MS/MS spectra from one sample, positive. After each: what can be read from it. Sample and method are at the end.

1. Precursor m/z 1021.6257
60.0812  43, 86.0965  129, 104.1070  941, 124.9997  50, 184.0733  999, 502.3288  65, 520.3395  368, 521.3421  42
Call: Low-mass fragments fit 104.1070 C5H14NO+, 86.0965 C5H12N+. Formula: undetermined. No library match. Elutes at 6.0 min.

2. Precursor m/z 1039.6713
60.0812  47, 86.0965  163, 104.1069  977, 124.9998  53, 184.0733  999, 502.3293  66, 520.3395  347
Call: Best ion formula, uncertain: C52H101N2O14P2+. Class: Glycerophospholipids. Estimated probability 0.84. Elutes at 6.1 min.
Peak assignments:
- 60.0812 C3H10N+
- 86.0965 C5H12N+
- 104.1069 C5H14NO+
- 124.9998 C2H6O4P+
- 184.0733 C5H15NO4P+
- 502.3293 C26H49NO6P+

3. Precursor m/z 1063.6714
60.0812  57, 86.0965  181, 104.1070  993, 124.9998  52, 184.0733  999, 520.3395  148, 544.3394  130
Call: Low-mass fragments fit 104.1070 C5H14NO+, 86.0965 C5H12N+, 60.0812 C3H10N+. Formula: undetermined. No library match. Elutes at 6.1 min.

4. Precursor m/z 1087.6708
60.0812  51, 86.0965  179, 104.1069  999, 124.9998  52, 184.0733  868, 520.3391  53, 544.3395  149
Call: Best ion formula, uncertain: C56H101N2O14P2+. Estimated probability 0.59. Elutes at 6.1 min.
Peak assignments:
- 60.0812 C3H10N+
- 86.0965 C5H12N+
- 104.1069 C5H14NO+
- 124.9998 C2H6O4P+
- 184.0733 C5H15NO4P+

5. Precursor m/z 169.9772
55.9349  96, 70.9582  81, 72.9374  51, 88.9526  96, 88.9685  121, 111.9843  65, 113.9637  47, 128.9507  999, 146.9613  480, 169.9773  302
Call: Reads as inorganic or metal-containing ion. Estimated probability 0.80. Elutes at 6.1 min.

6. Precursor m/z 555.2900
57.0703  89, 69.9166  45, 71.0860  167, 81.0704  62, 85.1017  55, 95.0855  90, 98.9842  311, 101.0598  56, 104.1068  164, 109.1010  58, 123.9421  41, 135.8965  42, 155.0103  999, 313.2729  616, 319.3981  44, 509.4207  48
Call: A weak lead: LPI 16:0, C25H49O12P, [M+H-H2O]+. Estimated probability 0.63. Elutes at 6.1 min.
Peak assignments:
- 57.0703 C4H9+
- 71.0860 C5H11+
- 81.0704 C6H9+
- 85.1017 C6H13+
- 95.0855 C7H11+
- 98.9842 H4O4P+
- 101.0598 C5H9O2+
- 109.1010 C8H13+
- 155.0103 C3H8O5P+
- 313.2729 C19H37O3+

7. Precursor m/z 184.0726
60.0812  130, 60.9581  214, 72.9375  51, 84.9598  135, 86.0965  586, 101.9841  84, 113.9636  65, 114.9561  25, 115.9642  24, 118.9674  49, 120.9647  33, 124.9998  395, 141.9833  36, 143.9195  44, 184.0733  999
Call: Likely Phosphocholine, C[N+](C)(C)CCOP(=O)([O-])O (C5H15NO4P, [M]+). Estimated probability 0.84. Elutes at 6.1 min.
Ranked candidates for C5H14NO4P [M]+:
- Phosphocholine, C[N+](C)(C)CCOP(=O)([O-])O, p=84%
- not listed, p=16%
Peak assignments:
- 60.0812 C3H10N+ protonated trimethylamine
- 86.0965 C5H12N+ (loss of H3PO4)
- 124.9998 C2H6O4P+ (loss of C3H9N)
- 184.0733 C5H15NO4P+ precursor

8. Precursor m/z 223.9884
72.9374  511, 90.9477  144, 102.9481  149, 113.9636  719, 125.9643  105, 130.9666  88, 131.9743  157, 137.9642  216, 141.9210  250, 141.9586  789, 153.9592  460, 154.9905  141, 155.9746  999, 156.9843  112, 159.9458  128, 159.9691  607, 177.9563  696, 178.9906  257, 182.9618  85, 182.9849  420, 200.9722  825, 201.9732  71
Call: Reads as inorganic or metal-containing ion. Estimated probability 0.80. Elutes at 6.1 min.

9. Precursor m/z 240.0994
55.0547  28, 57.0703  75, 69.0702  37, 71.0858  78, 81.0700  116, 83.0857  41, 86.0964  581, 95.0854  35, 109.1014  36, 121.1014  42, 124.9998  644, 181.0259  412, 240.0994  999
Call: Ion formula C8H19NO5P+; adduct and structure open. Class: Organic phosphoric acids and derivatives. Estimated probability 1.00. Elutes at 6.2 min.
Ranked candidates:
- Glycero-3-phosphocholine, C[N+](C)(C)CCOP(=O)([O-])OCC(O)CO as [M+H-H2O]+, p=30%
- C[N+](C)(C)CCOP(=O)(O)OCCC=O as [M]+, p=21%
- C[N+](C)(C)CCOP(=O)([O-])OCC1CO1 as [M+H]+, p=6%
- 2-oxopropyl 2-(trimethylazaniumyl)ethyl phosphate, CC(=O)COP(=O)([O-])OCC[N+](C)(C)C as [M]+, p=6%
- not listed, p=37%
Peak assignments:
- 55.0547 C4H7+
- 57.0703 C4H9+
- 69.0702 C5H9+
- 71.0858 C5H11+
- 81.0700 C6H9+
- 83.0857 C6H11+
- 86.0964 C5H12N+
- 95.0854 C7H11+
- 109.1014 C8H13+
- 124.9998 C2H6O4P+
- 181.0259 C5H10O5P+ (loss of C3H9N)
- 240.0994 C8H19NO5P+ precursor

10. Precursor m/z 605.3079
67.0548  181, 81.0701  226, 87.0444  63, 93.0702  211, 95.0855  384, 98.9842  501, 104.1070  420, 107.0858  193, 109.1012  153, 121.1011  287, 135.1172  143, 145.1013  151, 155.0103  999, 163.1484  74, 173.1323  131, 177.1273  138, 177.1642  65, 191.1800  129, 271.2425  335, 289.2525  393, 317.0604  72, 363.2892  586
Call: Best ion formula, uncertain: C29H50O11P+. Estimated probability 0.71. Elutes at 6.2 min.
Peak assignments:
- 67.0548 C5H7+
- 81.0701 C6H9+
- 87.0444 C4H7O2+
- 93.0702 C7H9+
- 95.0855 C7H11+
- 98.9842 H4O4P+
- 107.0858 C8H11+
- 109.1012 C8H13+
- 121.1011 C9H13+
- 135.1172 C10H15+
- 145.1013 C11H13+
- 155.0103 C3H8O5P+
- 163.1484 C12H19+
- 173.1323 C13H17+
- 177.1273 C12H17O+
- 177.1642 C13H21+
- 191.1800 C14H23+
- 271.2425 C20H31+
- 289.2525 C20H33O+
- 363.2892 C23H39O3+

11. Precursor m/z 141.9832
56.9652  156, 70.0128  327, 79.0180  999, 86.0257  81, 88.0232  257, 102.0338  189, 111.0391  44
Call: Low-mass fragments fit 79.0180 C5H3O+. Formula: undetermined. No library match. Elutes at 6.2 min.

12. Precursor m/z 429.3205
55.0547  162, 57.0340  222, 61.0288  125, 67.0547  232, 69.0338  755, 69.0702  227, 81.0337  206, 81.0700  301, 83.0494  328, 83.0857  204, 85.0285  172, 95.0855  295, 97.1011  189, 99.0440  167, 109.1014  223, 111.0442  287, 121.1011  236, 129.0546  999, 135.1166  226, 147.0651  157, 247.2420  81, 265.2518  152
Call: [M+H]+ of C24H44O6; a weak lead is Sorbitan monooleate, CCCCCCCCC=CCCCCCCCC(=O)OCC(O)C1OCC(O)C1O or something close to it. Estimated probability 0.52. Elutes at 6.2 min.
Ranked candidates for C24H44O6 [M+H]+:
- Sorbitan monooleate, CCCCCCCCC=CCCCCCCCC(=O)OCC(O)C1OCC(O)C1O, p=38%
- CCCCCCCCC=CCCCCCCCC(=O)OC(CO)C1OCC(O)C1O, p=5%
- not listed, p=57%
Peak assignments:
- 55.0547 C4H7+
- 57.0340 C3H5O+
- 61.0288 C2H5O2+
- 67.0547 C5H7+
- 69.0338 C4H5O+
- 69.0702 C5H9+
- 81.0337 C5H5O+
- 81.0700 C6H9+
- 83.0494 C5H7O+
- 83.0857 C6H11+
- 85.0285 C4H5O2+
- 95.0855 C7H11+
- 97.1011 C7H13+
- 99.0440 C5H7O2+
- 109.1014 C8H13+
- 111.0442 C6H7O2+
- 121.1011 C9H13+
- 129.0546 C6H9O3+
- 135.1166 C10H15+
- 147.0651 C6H11O4+
- 247.2420 C18H31+
- 265.2518 C18H33O+

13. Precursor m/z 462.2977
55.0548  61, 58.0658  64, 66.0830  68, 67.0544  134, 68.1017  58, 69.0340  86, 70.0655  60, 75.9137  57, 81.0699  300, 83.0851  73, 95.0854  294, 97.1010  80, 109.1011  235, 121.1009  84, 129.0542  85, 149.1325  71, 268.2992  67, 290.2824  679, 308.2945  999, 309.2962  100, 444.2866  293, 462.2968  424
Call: A weak lead: LPE 18:1, C23H46NO7P, [M+H-H2O]+. Estimated probability 0.61. Elutes at 6.2 min.
Peak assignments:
- 55.0548 C4H7+
- 58.0658 C3H8N+
- 67.0544 C5H7+
- 69.0340 C4H5O+
- 70.0655 C4H8N+
- 81.0699 C6H9+
- 83.0851 C6H11+
- 95.0854 C7H11+
- 97.1010 C7H13+
- 109.1011 C8H13+
- 121.1009 C9H13+
- 129.0542 C6H9O3+
- 149.1325 C11H17+
- 268.2992 C18H38N+
- 308.2945 C20H38NO+
- 444.2866 C23H43NO5P+ (loss of H2O)
- 462.2968 C23H45NO6P+ precursor

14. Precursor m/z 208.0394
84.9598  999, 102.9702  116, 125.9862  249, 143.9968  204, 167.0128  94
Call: Likely calcium adduct ion: CaC7H10N3O2+. Estimated probability 0.80. Elutes at 6.2 min.

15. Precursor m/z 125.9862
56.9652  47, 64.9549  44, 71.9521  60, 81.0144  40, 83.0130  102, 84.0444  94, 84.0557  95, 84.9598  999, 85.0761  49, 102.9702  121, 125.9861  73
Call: Likely calcium adduct ion: CaC3H4NO2+. Estimated probability 0.65. Elutes at 6.2 min.

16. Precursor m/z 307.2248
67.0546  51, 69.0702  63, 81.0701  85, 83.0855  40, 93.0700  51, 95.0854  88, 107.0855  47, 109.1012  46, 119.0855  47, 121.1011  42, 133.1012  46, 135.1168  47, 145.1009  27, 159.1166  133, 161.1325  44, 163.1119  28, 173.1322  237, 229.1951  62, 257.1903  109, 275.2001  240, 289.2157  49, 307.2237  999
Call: Low-mass fragments fit 173.1322 C13H17+, 161.1325 C12H17+, 159.1166 C12H15+, 145.1009 C11H13+, 121.1011 C9H13+, 119.0855 C9H11+, 109.1012 C8H13+, 107.0855 C8H11+, 95.0854 C7H11+, 93.0700 C7H9+, 83.0855 C6H11+, 81.0701 C6H9+, 69.0702 C5H9+, 67.0546 C5H7+. Formula: undetermined. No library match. Elutes at 6.2 min.

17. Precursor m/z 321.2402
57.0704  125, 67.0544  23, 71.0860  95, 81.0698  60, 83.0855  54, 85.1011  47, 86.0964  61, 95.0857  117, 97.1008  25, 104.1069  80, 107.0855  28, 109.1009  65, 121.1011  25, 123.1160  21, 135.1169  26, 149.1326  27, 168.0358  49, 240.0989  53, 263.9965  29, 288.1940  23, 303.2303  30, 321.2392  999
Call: Precursor loses H2O to 303.2303. Low-mass fragments fit 121.1011 C9H13+, 109.1009 C8H13+, 107.0855 C8H11+, 104.1069 C5H14NO+, 97.1008 C7H13+, 95.0857 C7H11+, 86.0964 C5H12N+, 85.1011 C6H13+, 83.0855 C6H11+, 81.0698 C6H9+, 71.0860 C5H11+, 67.0544 C5H7+, 57.0704 C4H9+. Formula: undetermined. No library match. Elutes at 6.2 min.

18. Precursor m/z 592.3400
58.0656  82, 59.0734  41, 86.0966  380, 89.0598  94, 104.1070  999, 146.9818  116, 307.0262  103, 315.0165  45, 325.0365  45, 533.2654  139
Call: Probably LPC 22:5, C30H52NO7P, as [M+Na]+. Estimated probability 0.85. Elutes at 6.2 min.
Peak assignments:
- 58.0656 C3H8N+
- 86.0966 C5H12N+
- 104.1070 C5H14NO+
- 146.9818 C2H5NaO4P+
- 533.2654 C27H43NaO7P+ (loss of C3H9N)

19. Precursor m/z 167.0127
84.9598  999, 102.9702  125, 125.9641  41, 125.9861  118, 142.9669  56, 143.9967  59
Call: Reads as inorganic or metal-containing ion. Estimated probability 0.80. Elutes at 6.2 min.

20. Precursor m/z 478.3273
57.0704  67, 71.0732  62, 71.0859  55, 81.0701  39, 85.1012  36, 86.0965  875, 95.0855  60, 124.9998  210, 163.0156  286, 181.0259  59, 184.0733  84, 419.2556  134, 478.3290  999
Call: Probably LPC 16:0, C24H50NO7P, as [M+H-H2O]+. Estimated probability 0.82. Elutes at 6.2 min.
Peak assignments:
- 57.0704 C4H9+
- 71.0859 C5H11+
- 81.0701 C6H9+
- 85.1012 C6H13+
- 86.0965 C5H12N+
- 95.0855 C7H11+
- 124.9998 C2H6O4P+
- 163.0156 C5H8O4P+
- 181.0259 C5H10O5P+
- 184.0733 C5H15NO4P+
- 419.2556 C21H40O6P+ (loss of C3H9N)
- 478.3290 C24H49NO6P+ precursor

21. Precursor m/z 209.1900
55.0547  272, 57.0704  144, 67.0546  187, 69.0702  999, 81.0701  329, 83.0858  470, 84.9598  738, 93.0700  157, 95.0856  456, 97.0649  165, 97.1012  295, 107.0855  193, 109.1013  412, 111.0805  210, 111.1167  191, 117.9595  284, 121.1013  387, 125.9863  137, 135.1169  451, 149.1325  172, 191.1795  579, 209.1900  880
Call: C14H25O+; most likely C14H26O2 as [M+H-H2O]+. No structure assigned. Estimated probability 0.87. Elutes at 6.3 min.
Peak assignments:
- 55.0547 C4H7+
- 57.0704 C4H9+
- 67.0546 C5H7+
- 69.0702 C5H9+
- 81.0701 C6H9+
- 83.0858 C6H11+
- 93.0700 C7H9+
- 95.0856 C7H11+
- 97.0649 C6H9O+
- 97.1012 C7H13+
- 107.0855 C8H11+
- 109.1013 C8H13+
- 111.0805 C7H11O+ (loss of C7H14)
- 111.1167 C8H15+ (loss of C6H10O)
- 121.1013 C9H13+ (loss of C5H12O)
- 135.1169 C10H15+ (loss of C4H10O)
- 149.1325 C11H17+ (loss of C3H8O)
- 191.1795 C14H23+ (loss of H2O)
- 209.1900 C14H25O+ precursor

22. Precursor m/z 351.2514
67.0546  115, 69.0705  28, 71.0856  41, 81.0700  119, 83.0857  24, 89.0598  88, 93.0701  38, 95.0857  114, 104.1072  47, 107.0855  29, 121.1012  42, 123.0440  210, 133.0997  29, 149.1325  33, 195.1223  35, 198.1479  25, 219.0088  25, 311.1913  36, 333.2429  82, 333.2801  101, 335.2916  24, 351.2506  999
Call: Low-mass fragments fit 149.1325 C11H17+, 123.0440 C7H7O2+, 121.1012 C9H13+, 107.0855 C8H11+, 104.1072 C5H14NO+, 95.0857 C7H11+, 93.0701 C7H9+, 89.0598 C4H9O2+, 83.0857 C6H11+, 81.0700 C6H9+, 71.0856 C5H11+, 69.0705 C5H9+, 67.0546 C5H7+. Formula: undetermined. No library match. Elutes at 6.3 min.

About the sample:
Sample origin: Mus musculus
Instrument: Q Exactive
Study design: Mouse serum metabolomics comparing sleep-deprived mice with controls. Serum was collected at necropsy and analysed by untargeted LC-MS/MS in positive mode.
Run details: strain: C57BL/6N; method: C18 reverse phase, positive mode, Q Exactive; treatment: sleep deprivation; material: serum; extract: methanol-water (4:1)
Dataset: ONR Primary - plasma
